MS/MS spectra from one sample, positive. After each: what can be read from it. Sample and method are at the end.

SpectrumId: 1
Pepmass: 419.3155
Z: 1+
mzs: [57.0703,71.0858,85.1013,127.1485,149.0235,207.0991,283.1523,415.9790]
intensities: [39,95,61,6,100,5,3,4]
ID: Tentative formulas, best first: C26H43O4+ (83% of fragment height). Top candidate: [M+H]+ of C26H42O4. Assuming C26H43O4+: main product ions: 149.0235 C8H5O3+, 127.1485 C9H19+, 85.1013 C6H13+, 71.0858 C5H11+, 57.0703 C4H9+. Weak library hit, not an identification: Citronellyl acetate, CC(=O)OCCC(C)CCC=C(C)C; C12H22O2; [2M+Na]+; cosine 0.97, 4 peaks.

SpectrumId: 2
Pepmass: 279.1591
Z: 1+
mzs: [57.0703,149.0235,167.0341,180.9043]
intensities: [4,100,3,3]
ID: [M+H]+ of C16H22O4; a weak lead is Dibutyl phthalate, CCCCOC(=O)c1ccccc1C(=O)OCCCC or something close to it.
Chance of each structure for C16H22O4 [M+H]+: Dibutyl phthalate, CCCCOC(=O)c1ccccc1C(=O)OCCCC 41% | Octyl hydrogen phthalate, CCCCCCCCOC(=O)c1ccccc1C(=O)O 8% | Diisobutyl phthalate, CC(C)COC(=O)c1ccccc1C(=O)OCC(C)C 6% | Butyl isobutyl phthalate, CCCCOC(=O)c1ccccc1C(=O)OCC(C)C 4% | not listed 41%
Annotated peaks: 57.0703 = C4H9+ | 149.0235 = C8H5O3+

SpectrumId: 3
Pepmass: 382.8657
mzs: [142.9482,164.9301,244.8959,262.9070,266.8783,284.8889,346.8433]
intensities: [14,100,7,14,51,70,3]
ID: Likely inorganic or metal-containing ion.

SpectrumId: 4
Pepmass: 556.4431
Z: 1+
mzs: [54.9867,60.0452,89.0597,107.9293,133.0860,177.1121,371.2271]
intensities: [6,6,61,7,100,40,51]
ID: [M+NH4]+ of C28H58O9; probably Octaethylene glycol monododecyl ether, CCCCCCCCCCCCOCCOCCOCCOCCOCCOCCOCCOCCO or a near isomer.
Chance of each structure for C28H58O9 [M+NH4]+: Octaethylene glycol monododecyl ether, CCCCCCCCCCCCOCCOCCOCCOCCOCCOCCOCCOCCO 75% | not listed 25%
Annotated peaks: 89.0597 = C4H9O2+ | 133.0860 = C6H13O3+ | 177.1121 = C8H17O4+ | 371.2271 = C16H35O9+

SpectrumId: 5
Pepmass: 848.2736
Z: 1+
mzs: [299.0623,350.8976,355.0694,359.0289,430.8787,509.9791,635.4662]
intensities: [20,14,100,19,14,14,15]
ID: Likely siloxane background ion.

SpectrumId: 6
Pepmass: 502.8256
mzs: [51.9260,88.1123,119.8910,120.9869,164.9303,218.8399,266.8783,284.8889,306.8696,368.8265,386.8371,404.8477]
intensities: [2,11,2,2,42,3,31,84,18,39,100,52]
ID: Likely inorganic or metal-containing ion.

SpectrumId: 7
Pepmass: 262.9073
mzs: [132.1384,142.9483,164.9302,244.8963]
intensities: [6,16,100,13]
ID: Likely inorganic or metal-containing ion.

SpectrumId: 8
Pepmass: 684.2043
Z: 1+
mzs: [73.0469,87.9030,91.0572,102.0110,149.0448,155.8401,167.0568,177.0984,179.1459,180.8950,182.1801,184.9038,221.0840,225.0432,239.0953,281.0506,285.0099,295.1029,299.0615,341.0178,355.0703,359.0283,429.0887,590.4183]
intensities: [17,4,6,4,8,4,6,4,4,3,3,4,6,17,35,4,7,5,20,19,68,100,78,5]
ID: Likely siloxane background ion.

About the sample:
Species: Homo sapiens
Acquired on: Thermo Q Exactive Orbitrap
Sample: method: positive polarity, reversed-phase C18; extract: butanol-methanol (1:1); material: LNCaP AI cells; chromatography: Reversed phase; Acquity CSH C18 (100 x 2.1mm, 1.7um)
Title: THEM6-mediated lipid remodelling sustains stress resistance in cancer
